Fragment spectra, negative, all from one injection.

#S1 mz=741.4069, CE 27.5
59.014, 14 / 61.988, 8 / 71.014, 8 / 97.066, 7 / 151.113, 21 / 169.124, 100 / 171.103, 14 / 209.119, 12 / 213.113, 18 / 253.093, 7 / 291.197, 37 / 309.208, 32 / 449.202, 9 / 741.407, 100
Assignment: C38H61O14-; most likely C38H62O14 as [M-H]-. No structure assigned.
Assigned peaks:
- 59.014 C2H3O2-
- 71.014 C3H3O2-
- 97.066 C6H9O-
- 151.113 C10H15O-
- 169.124 C10H17O2-
- 171.103 C9H15O3-
- 209.119 C12H17O3-
- 213.113 C11H17O4-
- 253.093 C9H17O8-
- 291.197 C18H27O3-
- 309.208 C18H29O4-
- 449.202 C20H33O11-
- 741.407 precursor

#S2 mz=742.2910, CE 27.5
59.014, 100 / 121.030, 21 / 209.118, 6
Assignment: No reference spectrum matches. Formula candidates: C34H48NO17- 0.63. If right, neutral C34H49NO17, [M-H]-. Assuming C34H48NO17-: main product ions: 209.118 C12H17O3-, 121.030 C7H5O2-, 59.014 C2H3O2-.

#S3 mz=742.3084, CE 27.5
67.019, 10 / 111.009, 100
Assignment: Ion formula probably C38H48NO14-.
Assigned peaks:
- 67.019 C4H3O-
- 111.009 C5H3O3-

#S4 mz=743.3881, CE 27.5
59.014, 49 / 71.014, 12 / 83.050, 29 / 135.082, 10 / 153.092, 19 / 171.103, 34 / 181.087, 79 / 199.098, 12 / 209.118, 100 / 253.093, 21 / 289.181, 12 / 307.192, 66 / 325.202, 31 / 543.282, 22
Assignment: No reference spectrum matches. Formula candidates: C37H59O15- 0.44. By mass alone: 171.103 C9H15O3-, 135.082 C9H11O-, 83.050 C5H7O-, 71.014 C3H3O2-, 59.014 C2H3O2-.

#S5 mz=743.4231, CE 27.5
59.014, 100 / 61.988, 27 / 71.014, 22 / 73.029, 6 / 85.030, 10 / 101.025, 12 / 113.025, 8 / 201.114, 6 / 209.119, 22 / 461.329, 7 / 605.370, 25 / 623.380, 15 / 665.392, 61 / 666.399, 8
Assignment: Ion formula probably C38H63O14-.
Assigned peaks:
- 59.014 C2H3O2-
- 71.014 C3H3O2-
- 73.029 C3H5O2-
- 85.030 C4H5O2-
- 101.025 C4H5O3-
- 113.025 C5H5O3-
- 201.114 C10H17O4-
- 209.119 C12H17O3-
- 461.329 C28H45O5-
- 605.370 C34H53O9-
- 623.380 C34H55O10-
- 665.392 C36H57O11- (C2H6O3 lost)

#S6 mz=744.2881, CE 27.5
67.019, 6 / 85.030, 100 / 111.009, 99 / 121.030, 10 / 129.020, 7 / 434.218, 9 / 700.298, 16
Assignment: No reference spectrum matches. Formula candidates: C37H46NO15- 0.32. Neutral losses: CO2 to 700.298. By mass alone: 129.020 C5H5O4-, 111.009 C5H3O3-, 85.030 C4H5O2-, 67.019 C4H3O-.

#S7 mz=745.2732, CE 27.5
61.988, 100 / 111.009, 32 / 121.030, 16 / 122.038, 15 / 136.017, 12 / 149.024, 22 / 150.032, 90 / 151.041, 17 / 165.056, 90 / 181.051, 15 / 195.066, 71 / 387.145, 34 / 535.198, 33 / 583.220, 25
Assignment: The ion is C37H45O16-. Class: Lignan glycosides.
Assigned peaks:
- 111.009 C5H3O3-
- 121.030 C7H5O2-
- 122.038 C7H6O2-•
- 136.017 C7H4O3-•
- 149.024 C8H5O3-
- 150.032 C8H6O3-•
- 151.041 C8H7O3-
- 165.056 C9H9O3-
- 181.051 C9H9O4-
- 195.066 C10H11O4-
- 387.145 C21H23O7-
- 535.198 C30H31O9-
- 583.220 C31H35O11-

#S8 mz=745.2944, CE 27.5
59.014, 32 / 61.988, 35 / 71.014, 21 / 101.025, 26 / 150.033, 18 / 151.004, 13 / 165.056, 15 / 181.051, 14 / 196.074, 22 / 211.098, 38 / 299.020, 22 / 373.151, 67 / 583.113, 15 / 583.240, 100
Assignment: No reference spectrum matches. No formula scored well. By mass alone: 101.025 C4H5O3-, 71.014 C3H3O2-, 59.014 C2H3O2-.

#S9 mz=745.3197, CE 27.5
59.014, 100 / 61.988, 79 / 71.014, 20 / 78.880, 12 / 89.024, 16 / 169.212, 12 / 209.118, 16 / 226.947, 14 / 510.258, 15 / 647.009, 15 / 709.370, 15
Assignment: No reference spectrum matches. Formula candidates: C37H49N2O14- 0.09. By mass alone: 89.024 C3H5O3-, 71.014 C3H3O2-, 59.014 C2H3O2-. Commonly read as 89.024 (lactate), though other structures fit.

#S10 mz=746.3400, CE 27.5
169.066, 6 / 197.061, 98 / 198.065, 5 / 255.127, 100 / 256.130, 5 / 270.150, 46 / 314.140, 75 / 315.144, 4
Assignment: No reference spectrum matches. No formula scored well.

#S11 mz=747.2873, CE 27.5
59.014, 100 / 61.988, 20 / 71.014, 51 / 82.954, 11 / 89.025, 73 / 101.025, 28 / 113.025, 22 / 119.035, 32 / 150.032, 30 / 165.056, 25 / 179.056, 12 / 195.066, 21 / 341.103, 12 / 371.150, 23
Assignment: Ion formula probably C37H47O16-.
Assigned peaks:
- 59.014 C2H3O2-
- 71.014 C3H3O2-
- 89.025 C3H5O3-
- 101.025 C4H5O3-
- 113.025 C5H5O3-
- 119.035 C4H7O4-
- 150.032 C8H6O3-•
- 165.056 C9H9O3-
- 179.056 C6H11O6-
- 195.066 C10H11O4-
- 341.103 C19H17O6-
- 371.150 C21H23O6-

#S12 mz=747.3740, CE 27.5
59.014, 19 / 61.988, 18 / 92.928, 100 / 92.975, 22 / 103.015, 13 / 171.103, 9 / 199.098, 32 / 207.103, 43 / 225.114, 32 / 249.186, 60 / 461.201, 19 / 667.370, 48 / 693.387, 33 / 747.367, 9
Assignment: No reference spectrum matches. No formula scored well. By mass alone: 59.014 C2H3O2-.

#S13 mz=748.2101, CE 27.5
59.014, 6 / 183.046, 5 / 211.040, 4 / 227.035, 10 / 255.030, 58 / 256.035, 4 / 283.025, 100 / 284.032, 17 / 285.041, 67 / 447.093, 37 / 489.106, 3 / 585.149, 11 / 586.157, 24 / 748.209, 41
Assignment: Ion formula probably C34H38NO18-.
Assigned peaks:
- 59.014 C2H3O2-
- 183.046 C12H7O2-
- 227.035 C13H7O4-
- 284.032 C15H8O6-•
- 285.041 C15H9O6-
- 447.093 C21H19O11-
- 586.157 C28H28NO13-
- 748.209 precursor

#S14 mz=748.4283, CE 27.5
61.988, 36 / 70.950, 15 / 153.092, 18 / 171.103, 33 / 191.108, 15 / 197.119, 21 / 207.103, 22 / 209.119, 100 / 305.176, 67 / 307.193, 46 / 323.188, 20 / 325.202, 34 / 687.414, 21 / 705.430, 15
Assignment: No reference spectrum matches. No formula scored well.

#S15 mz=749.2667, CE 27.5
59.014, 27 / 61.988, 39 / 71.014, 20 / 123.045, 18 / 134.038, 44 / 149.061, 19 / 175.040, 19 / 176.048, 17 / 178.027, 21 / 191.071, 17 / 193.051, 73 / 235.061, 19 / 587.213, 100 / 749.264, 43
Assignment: Ion formula probably C36H45O17-.
Assigned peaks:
- 59.014 C2H3O2-
- 71.014 C3H3O2-
- 123.045 C7H7O2-
- 134.038 C8H6O2-•
- 149.061 C9H9O2-
- 175.040 C10H7O3-
- 176.048 C10H8O3-•
- 178.027 C9H6O4-•
- 191.071 C11H11O3-
- 193.051 C10H9O4-
- 235.061 C12H11O5-
- 587.213 C30H35O12-
- 749.264 precursor

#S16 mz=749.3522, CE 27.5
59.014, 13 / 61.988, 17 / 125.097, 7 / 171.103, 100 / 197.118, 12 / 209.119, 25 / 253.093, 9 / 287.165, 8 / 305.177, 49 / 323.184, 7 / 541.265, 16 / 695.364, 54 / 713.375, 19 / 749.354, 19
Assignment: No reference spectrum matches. No formula scored well. Neutral losses: HCl to 713.375. By mass alone: 171.103 C9H15O3-, 125.097 C8H13O-, 59.014 C2H3O2-.

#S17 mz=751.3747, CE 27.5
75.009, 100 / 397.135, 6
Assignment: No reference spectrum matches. Formula candidates: C35H59O17- 0.87. Assuming C35H59O17-: assigned ions: 397.135 C15H25O12-, 75.009 C2H3O3-.

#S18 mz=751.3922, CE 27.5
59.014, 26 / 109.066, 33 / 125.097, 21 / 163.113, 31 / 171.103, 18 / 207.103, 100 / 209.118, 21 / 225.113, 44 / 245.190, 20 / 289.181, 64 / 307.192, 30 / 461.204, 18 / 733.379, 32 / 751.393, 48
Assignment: Ion formula probably C39H59O14-.
Assigned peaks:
- 59.014 C2H3O2-
- 109.066 C7H9O-
- 125.097 C8H13O-
- 163.113 C11H15O-
- 171.103 C9H15O3-
- 207.103 C12H15O3-
- 209.118 C12H17O3-
- 225.113 C12H17O4-
- 289.181 C18H25O3-
- 307.192 C18H27O4-
- 461.204 C21H33O11-
- 733.379 C39H57O13- (H2O lost)
- 751.393 precursor

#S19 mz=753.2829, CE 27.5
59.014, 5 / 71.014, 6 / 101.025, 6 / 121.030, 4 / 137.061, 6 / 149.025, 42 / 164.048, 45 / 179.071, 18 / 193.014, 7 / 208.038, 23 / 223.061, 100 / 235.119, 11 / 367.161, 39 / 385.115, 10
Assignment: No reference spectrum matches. Formula candidates: C32H49O20- 0.85. Assuming C32H49O20-: fragment formulas: 385.115 C17H21O10-, 367.161 C15H27O10-, 235.119 C10H19O6-, 223.061 C11H11O5-, 193.014 C9H5O5-, 179.071 C10H11O3-, 149.025 C8H5O3-, 137.061 C8H9O2-, 121.030 C7H5O2-, 101.025 C4H5O3-, 71.014 C3H3O2-, 59.014 C2H3O2-.

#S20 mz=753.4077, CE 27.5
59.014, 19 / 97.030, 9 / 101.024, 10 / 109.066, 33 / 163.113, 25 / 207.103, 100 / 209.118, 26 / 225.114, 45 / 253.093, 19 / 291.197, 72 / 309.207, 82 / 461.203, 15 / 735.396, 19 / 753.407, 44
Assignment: C39H61O14-; most likely C39H62O14 as [M-H]-. No structure assigned.
Assigned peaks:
- 59.014 C2H3O2-
- 97.030 C5H5O2-
- 101.024 C4H5O3-
- 109.066 C7H9O-
- 163.113 C11H15O-
- 207.103 C12H15O3-
- 209.118 C12H17O3-
- 225.114 C12H17O4-
- 253.093 C9H17O8-
- 291.197 C18H27O3-
- 309.207 C18H29O4-
- 461.203 C21H33O11-
- 735.396 C39H59O13- (H2O lost)
- 753.407 precursor

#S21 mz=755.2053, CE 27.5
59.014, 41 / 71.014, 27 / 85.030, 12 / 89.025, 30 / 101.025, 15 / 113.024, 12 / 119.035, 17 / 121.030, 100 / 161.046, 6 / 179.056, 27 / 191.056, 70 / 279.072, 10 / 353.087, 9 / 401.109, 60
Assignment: Ion formula probably C33H39O20-.
Assigned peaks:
- 59.014 C2H3O2-
- 71.014 C3H3O2-
- 85.030 C4H5O2-
- 89.025 C3H5O3-
- 101.025 C4H5O3-
- 113.024 C5H5O3-
- 119.035 C4H7O4-
- 121.030 C7H5O2-
- 161.046 C6H9O5-
- 179.056 C6H11O6-
- 191.056 C7H11O6-
- 279.072 C10H15O9-
- 401.109 C17H21O11-

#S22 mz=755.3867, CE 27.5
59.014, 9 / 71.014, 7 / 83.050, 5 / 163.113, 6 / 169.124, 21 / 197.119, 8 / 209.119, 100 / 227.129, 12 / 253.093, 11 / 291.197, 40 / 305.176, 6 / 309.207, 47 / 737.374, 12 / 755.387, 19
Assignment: Ion formula probably C38H59O15-.
Assigned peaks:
- 59.014 C2H3O2-
- 71.014 C3H3O2-
- 83.050 C5H7O-
- 163.113 C11H15O-
- 169.124 C10H17O2-
- 197.119 C11H17O3-
- 209.119 C12H17O3-
- 227.129 C12H19O4-
- 253.093 C9H17O8-
- 291.197 C18H27O3-
- 305.176 C18H25O4-
- 309.207 C18H29O4-
- 737.374 C38H57O14- (H2O lost)
- 755.387 precursor

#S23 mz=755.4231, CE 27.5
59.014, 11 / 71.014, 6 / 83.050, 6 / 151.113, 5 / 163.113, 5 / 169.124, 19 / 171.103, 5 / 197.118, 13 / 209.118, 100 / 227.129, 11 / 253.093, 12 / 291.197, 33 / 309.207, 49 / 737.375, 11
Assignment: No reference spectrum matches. Formula candidates: C39H63O14- 0.69. Assuming C39H63O14-: fragments: 309.207 C18H29O4-, 291.197 C18H27O3-, 253.093 C9H17O8-, 227.129 C12H19O4-, 209.118 C12H17O3-, 197.118 C11H17O3-, 171.103 C9H15O3-, 169.124 C10H17O2-, 163.113 C11H15O-, 151.113 C10H15O-, 83.050 C5H7O-, 71.014 C3H3O2-, 59.014 C2H3O2-.

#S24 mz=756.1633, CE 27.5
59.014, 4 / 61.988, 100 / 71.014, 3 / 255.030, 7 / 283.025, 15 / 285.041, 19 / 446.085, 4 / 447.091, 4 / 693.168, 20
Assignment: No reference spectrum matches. Formula candidates: C32H38NO16S2- 0.21.

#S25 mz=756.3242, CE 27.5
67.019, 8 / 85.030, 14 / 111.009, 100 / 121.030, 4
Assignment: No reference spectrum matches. Formula candidates: C39H50NO14- 0.64. If right, neutral C39H51NO14, [M-H]-. Assuming C39H50NO14-: peaks explained: 121.030 C7H5O2-, 111.009 C5H3O3-, 85.030 C4H5O2-, 67.019 C4H3O-.

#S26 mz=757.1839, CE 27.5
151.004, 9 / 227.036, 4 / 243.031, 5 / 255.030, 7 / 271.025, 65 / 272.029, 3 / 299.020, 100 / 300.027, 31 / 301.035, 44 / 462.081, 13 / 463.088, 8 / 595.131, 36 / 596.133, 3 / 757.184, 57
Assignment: Tentatively O=c1c(OC2OC(CO)C(O)C(O)C2OC2OCC(O)C(O)C2O)c(-c2ccc(O)c(O)c2)oc2cc(OC3OC(CO)C(O)C(O)C3O)cc(O)c12 or a related isomer (C32H38O21, [M-H]-). Class: Flavonoids.
Assigned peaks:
- 243.031 C13H7O5-
- 300.027 C15H8O7-•
- 301.035 C15H9O7-
- 462.081 C21H18O12-•
- 463.088 C21H19O12-
- 595.131 C26H27O16-
- 757.184 precursor

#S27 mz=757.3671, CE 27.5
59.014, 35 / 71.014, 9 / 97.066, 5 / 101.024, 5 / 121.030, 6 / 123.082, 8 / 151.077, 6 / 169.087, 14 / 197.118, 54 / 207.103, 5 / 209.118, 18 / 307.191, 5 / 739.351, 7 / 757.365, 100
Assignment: Ion formula probably C37H57O16-.
Assigned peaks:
- 59.014 C2H3O2-
- 71.014 C3H3O2-
- 97.066 C6H9O-
- 101.024 C4H5O3-
- 121.030 C7H5O2-
- 123.082 C8H11O-
- 151.077 C9H11O2-
- 169.087 C9H13O3-
- 197.118 C11H17O3-
- 207.103 C12H15O3-
- 209.118 C12H17O3-
- 307.191 C18H27O4-
- 757.365 precursor

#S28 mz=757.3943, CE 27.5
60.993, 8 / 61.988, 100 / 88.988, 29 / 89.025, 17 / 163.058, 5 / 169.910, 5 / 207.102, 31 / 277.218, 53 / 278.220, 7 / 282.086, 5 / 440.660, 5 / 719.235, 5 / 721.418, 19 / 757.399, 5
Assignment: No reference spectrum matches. No formula scored well. Neutral losses: HCl to 721.418. By mass alone: 89.025 C3H5O3-. Commonly read as 89.025 (lactate), though other structures fit.

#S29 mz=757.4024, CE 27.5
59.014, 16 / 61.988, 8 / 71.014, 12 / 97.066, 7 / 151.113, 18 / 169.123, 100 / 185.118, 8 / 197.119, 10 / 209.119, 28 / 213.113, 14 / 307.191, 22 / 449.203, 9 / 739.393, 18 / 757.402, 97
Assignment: C38H61O15-; most likely C38H62O15 as [M-H]-. No structure assigned.
Assigned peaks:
- 59.014 C2H3O2-
- 71.014 C3H3O2-
- 97.066 C6H9O-
- 151.113 C10H15O-
- 169.123 C10H17O2-
- 185.118 C10H17O3-
- 197.119 C11H17O3-
- 209.119 C12H17O3-
- 213.113 C11H17O4-
- 307.191 C18H27O4-
- 449.203 C20H33O11-
- 739.393 C38H59O14- (H2O lost)
- 757.402 precursor

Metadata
Species named by the depositors: Aconitum carmichaelii
Mass spectrometer: Q Exactive
Project: Reference metabolome of Aconitum carmichaelii, several tissues, redundant spectra removed
